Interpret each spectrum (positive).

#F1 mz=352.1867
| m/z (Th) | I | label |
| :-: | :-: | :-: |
| 120.081 | 999 | C8H10N+ |
| 143.118 | 978 | C7H15N2O+ |
| 72.081 | 747 | C4H10N+ |
| 136.076 | 334 | C8H10NO+ |
| 171.113 | 311 | C8H15N2O2+ |
| 182.081 | 221 | C9H12NO3+ |
| 166.086 | 159 | C9H12NO2+ |
| 235.108 | 157 | C12H15N2O3+ |
| 86.097 | 156 | C5H12N+ |
| 141.066 | 122 | C6H9N2O2+ |
| 263.103 | 113 | C13H15N2O4+ |
| 165.055 | 110 | C9H9O3+ |
| 159.077 | 107 | C6H11N2O3+ |
| 70.065 | 105 | C4H8N+ |
| 217.098 | 98 | C12H13N2O2+ |
| 249.160 | 90 | C14H21N2O2+ |
| 187.071 | 90 | C7H11N2O4+ |
| 144.102 | 79 | C7H14NO2+ |
| 352.186 | 73 | C17H26N3O5+ precursor |
| 205.082 | 66 | C7H13N2O5+ |
| 121.084 | 55 |  |
| 84.081 | 52 | C5H10N+ |
| 102.055 | 42 | C4H8NO2+ |
| 195.073 | 41 |  |
| 88.039 | 40 | C3H6NO2+ |
| 191.118 | 37 |  |
| 124.039 | 36 |  |
| 308.161 | 31 |  |
| 219.150 | 30 |  |
| 74.060 | 27 |  |
| 138.055 | 26 |  |
| 90.055 | 25 |  |
| 142.048 | 25 |  |
| 175.087 | 25 |  |
| 84.045 | 24 |  |
| 192.102 | 24 |  |
Likely formula C17H25N3O5 ([M+H]+, ion C17H26N3O5+). Estimated probability 0.71. Observed at 1.1 min.

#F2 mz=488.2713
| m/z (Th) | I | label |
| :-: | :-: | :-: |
| 86.097 | 999 | C5H12N+ |
| 185.165 | 484 | C10H21N2O+ |
| 213.160 | 328 | C11H21N2O2+ |
| 72.081 | 272 | C4H10N+ |
| 187.072 | 236 | C7H11N2O4+ |
| 70.065 | 159 | C4H8N+ |
| 276.119 | 104 | C10H18N3O6+ |
| 262.103 | 102 | C9H16N3O6+ |
| 116.071 | 98 | C5H10NO2+ |
| 159.077 | 93 | C6H11N2O3+ |
| 199.181 | 93 | C11H23N2O+ |
| 205.082 | 88 | C7H13N2O5+ |
| 141.066 | 81 | C6H9N2O2+ |
| 284.196 | 78 | C14H26N3O3+ |
| 187.108 | 74 | C8H15N2O3+ |
| 147.077 | 73 | C5H11N2O3+ |
| 133.061 | 55 | C4H9N2O3+ |
| 129.102 | 55 | C6H13N2O+ |
| 227.175 | 47 | C12H23N2O2+ |
| 143.118 | 45 | C7H15N2O+ |
| 171.113 | 43 | C8H15N2O2+ |
| 130.050 | 42 | C5H8NO3+ |
| 244.093 | 41 | C9H14N3O5+ |
| 90.055 | 36 |  |
| 148.061 | 34 |  |
| 245.077 | 34 |  |
| 101.071 | 34 |  |
| 84.081 | 31 |  |
| 84.044 | 30 |  |
| 399.226 | 29 |  |
| 229.155 | 24 |  |
| 115.087 | 24 |  |
| 173.093 | 23 |  |
| 173.129 | 23 |  |
| 185.129 | 22 |  |
| 274.140 | 22 |  |
Likely formula C21H37N5O8 ([M+H]+, ion C21H38N5O8+). Estimated probability 0.90. Observed at 1.1 min.

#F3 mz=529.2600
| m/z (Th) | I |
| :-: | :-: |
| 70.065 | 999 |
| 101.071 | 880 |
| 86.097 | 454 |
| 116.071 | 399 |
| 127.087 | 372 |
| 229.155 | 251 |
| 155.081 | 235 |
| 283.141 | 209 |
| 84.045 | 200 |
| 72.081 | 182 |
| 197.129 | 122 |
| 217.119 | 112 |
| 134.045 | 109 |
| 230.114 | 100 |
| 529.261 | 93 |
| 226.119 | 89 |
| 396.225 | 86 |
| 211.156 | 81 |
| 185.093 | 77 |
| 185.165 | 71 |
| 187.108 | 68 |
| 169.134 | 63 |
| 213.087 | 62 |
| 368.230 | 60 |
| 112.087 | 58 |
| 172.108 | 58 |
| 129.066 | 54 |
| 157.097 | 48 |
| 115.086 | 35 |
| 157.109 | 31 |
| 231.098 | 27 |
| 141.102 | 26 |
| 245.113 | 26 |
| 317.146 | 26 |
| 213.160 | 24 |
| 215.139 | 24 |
Low-mass fragments fit 129.066 C5H9N2O2+, 116.071 C5H10NO2+, 101.071 C4H9N2O+, 86.097 C5H12N+, 84.045 C4H6NO+, 72.081 C4H10N+, 70.065 C4H8N+. Possible markers: 86.097 (leucine or isoleucine immonium), 84.045 (glutamate or glutamine fragment), 70.065 (proline immonium). Ranked ion formulas (unconfirmed): C21H41N2O13+ (100% of fragment height). Observed at 1.1 min.

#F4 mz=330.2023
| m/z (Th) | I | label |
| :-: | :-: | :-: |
| 70.065 | 999 | C4H8N+ |
| 217.119 | 696 | C9H17N2O4+ |
| 86.097 | 280 | C5H12N+ |
| 229.155 | 277 | C11H21N2O3+ |
| 330.202 | 199 | C15H28N3O5+ precursor |
| 116.071 | 158 | C5H10NO2+ |
| 183.149 | 148 | C10H19N2O+ |
| 199.108 | 122 | C9H15N2O3+ |
| 211.144 | 121 | C11H19N2O2+ |
| 171.113 | 104 | C8H15N2O2+ |
| 74.060 | 62 | C3H8NO+ |
| 187.144 | 51 | C9H19N2O2+ |
| 312.191 | 40 |  |
| 218.122 | 31 |  |
| 215.139 | 31 |  |
| 120.066 | 25 |  |
| 142.123 | 25 |  |
| 153.102 | 23 |  |
| 243.134 | 22 |  |
| 98.060 | 22 |  |
| 72.081 | 21 |  |
| 155.082 | 20 |  |
| 71.069 | 20 |  |
Tentatively Ile-Pro-Thr, CCC(C)C(N)C(=O)N1CCCC1C(=O)NC(C(=O)O)C(C)O or a related isomer (C15H27N3O5, [M+H]+). Class: Carboxylic acids and derivatives. Estimated probability 0.59. Observed at 1.1 min.
Candidates for C15H27N3O5 [M+H]+, with the chance of each: Ile-Pro-Thr, CCC(C)C(N)C(=O)N1CCCC1C(=O)NC(C(=O)O)C(C)O 0.59 | Leu-Pro-Thr, CC(C)CC(N)C(=O)N1CCCC1C(=O)NC(C(=O)O)C(C)O 0.12 | none of these 0.29

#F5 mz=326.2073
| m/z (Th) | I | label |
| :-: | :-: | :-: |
| 213.124 | 999 | C10H17N2O3+ |
| 70.065 | 979 | C4H8N+ |
| 183.149 | 418 | C10H19N2O+ |
| 211.144 | 383 | C11H19N2O2+ |
| 86.097 | 271 | C5H12N+ |
| 116.071 | 203 | C5H10NO2+ |
| 326.208 | 109 | C16H28N3O4+ precursor |
| 98.060 | 75 | C5H8NO+ |
| 214.127 | 49 |  |
| 120.081 | 37 |  |
| 126.055 | 34 |  |
| 72.081 | 32 |  |
| 84.081 | 28 |  |
| 110.071 | 26 |  |
| 184.153 | 26 |  |
| 212.148 | 24 |  |
| 136.076 | 23 |  |
Tentatively Ile-Pro-Pro, CCC(C)C(N)C(=O)N1CCCC1C(=O)N1CCCC1C(=O)O or a related isomer (C16H27N3O4, [M+H]+). Class: Polypeptides. Estimated probability 0.57. Observed at 1.1 min.
Candidates for C16H27N3O4 [M+H]+, with the chance of each: Ile-Pro-Pro, CCC(C)C(N)C(=O)N1CCCC1C(=O)N1CCCC1C(=O)O 0.57 | Leu-Pro-Pro, CC(C)CC(N)C(=O)N1CCCC1C(=O)N1CCCC1C(=O)O 0.13 | none of these 0.30

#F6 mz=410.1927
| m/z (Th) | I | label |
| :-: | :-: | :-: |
| 136.076 | 999 | C8H10NO+ |
| 201.124 | 455 | C9H17N2O3+ |
| 182.081 | 440 | C9H12NO3+ |
| 72.081 | 410 | C4H10N+ |
| 249.160 | 354 | C14H21N2O2+ |
| 86.097 | 334 | C5H12N+ |
| 183.113 | 321 | C9H15N2O2+ |
| 165.055 | 206 | C9H9O3+ |
| 229.119 | 100 | C10H17N2O4+ |
| 102.055 | 99 | C4H8NO2+ |
| 120.081 | 92 | C8H10N+ |
| 158.060 | 74 | C10H8NO+ |
| 211.108 | 70 | C10H15N2O3+ |
| 277.155 | 68 | C15H21N2O3+ |
| 84.045 | 67 | C4H6NO+ |
| 70.065 | 60 | C4H8N+ |
| 156.102 | 57 | C8H14NO2+ |
| 247.129 | 51 | C10H19N2O5+ |
| 137.080 | 47 |  |
| 138.091 | 45 | C8H12NO+ |
| 221.074 | 37 |  |
| 166.086 | 34 |  |
| 119.050 | 31 |  |
| 74.060 | 30 |  |
| 213.124 | 25 |  |
| 250.164 | 21 |  |
| 123.044 | 21 |  |
[M+H]+ of C19H27N3O7; probably Glu-Val-Tyr, CC(C)C(NC(=O)C(N)CCC(=O)O)C(=O)NC(Cc1ccc(O)cc1)C(=O)O or a near isomer. Class: Polypeptides. Estimated probability 0.72. Observed at 1.1 min.
Candidates for C19H27N3O7 [M+H]+, with the chance of each: Glu-Val-Tyr, CC(C)C(NC(=O)C(N)CCC(=O)O)C(=O)NC(Cc1ccc(O)cc1)C(=O)O 0.72 | none of these 0.28

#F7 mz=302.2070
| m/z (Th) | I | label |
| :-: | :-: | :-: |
| 86.097 | 999 | C5H12N+ |
| 185.165 | 310 | C10H21N2O+ |
| 72.081 | 225 | C4H10N+ |
| 199.181 | 194 | C11H23N2O+ |
| 189.123 | 122 | C8H17N2O3+ |
| 213.160 | 101 | C11H21N2O2+ |
| 227.176 | 61 | C12H23N2O2+ |
| 70.065 | 30 |  |
| 158.118 | 30 |  |
| 87.100 | 29 |  |
Tentatively Ile-Val-Ala, CCC(C)C(N)C(=O)NC(C(=O)NC(C)C(=O)O)C(C)C or a related isomer (C14H27N3O4, [M+H]+). Estimated probability 0.51. Observed at 1.1 min.
Candidates for C14H27N3O4 [M+H]+, with the chance of each: Ile-Val-Ala, CCC(C)C(N)C(=O)NC(C(=O)NC(C)C(=O)O)C(C)C 0.24 | Val-Ile-Ala, CCC(C)C(NC(=O)C(N)C(C)C)C(=O)NC(C)C(=O)O 0.04 | Leu-Val-Ala, CC(C)CC(N)C(=O)NC(C(=O)NC(C)C(=O)O)C(C)C 0.03 | none of these 0.69

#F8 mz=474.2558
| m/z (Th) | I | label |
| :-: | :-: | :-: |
| 86.097 | 999 | C5H12N+ |
| 72.081 | 470 | C4H10N+ |
| 185.165 | 405 | C10H21N2O+ |
| 70.065 | 334 | C4H8N+ |
| 213.160 | 158 | C11H21N2O2+ |
| 129.066 | 156 | C5H9N2O2+ |
| 134.045 | 143 | C4H8NO4+ |
| 101.071 | 137 | C4H9N2O+ |
| 129.102 | 137 | C6H13N2O+ |
| 147.076 | 136 | C5H11N2O3+ |
| 199.181 | 115 | C11H23N2O+ |
| 270.181 | 88 | C13H24N3O3+ |
| 116.071 | 88 | C5H10NO2+ |
| 133.061 | 78 | C4H9N2O3+ |
| 84.081 | 77 | C5H10N+ |
| 262.102 | 75 |  |
| 215.139 | 71 | C10H19N2O3+ |
| 136.076 | 67 | C8H10NO+ |
| 228.135 | 65 | C10H18N3O3+ |
| 248.124 | 62 | C9H18N3O5+ |
| 130.050 | 62 | C5H8NO3+ |
| 187.108 | 53 | C8H15N2O3+ |
| 157.098 | 52 | C7H13N2O2+ |
| 171.113 | 51 | C8H15N2O2+ |
| 143.118 | 51 | C7H15N2O+ |
| 246.145 | 49 | C10H20N3O4+ |
| 229.119 | 49 | C10H17N2O4+ |
| 183.113 | 45 | C9H15N2O2+ |
| 341.219 | 44 |  |
| 173.092 | 42 | C7H13N2O3+ |
| 230.114 | 38 |  |
| 227.176 | 38 |  |
| 231.098 | 36 |  |
| 201.124 | 35 |  |
| 84.045 | 35 |  |
| 183.149 | 34 |  |
Ion formula probably C20H36N5O8+. A better scan would help confirm this. Estimated probability 0.71. Observed at 1.0 min.

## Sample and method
Source given for the study: environmental samples
Mass spectrometer: Q Exactive
Preparation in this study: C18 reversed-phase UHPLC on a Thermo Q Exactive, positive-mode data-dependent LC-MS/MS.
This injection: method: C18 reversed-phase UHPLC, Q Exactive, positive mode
Project: EMP 500 Metabolomics
Keywords: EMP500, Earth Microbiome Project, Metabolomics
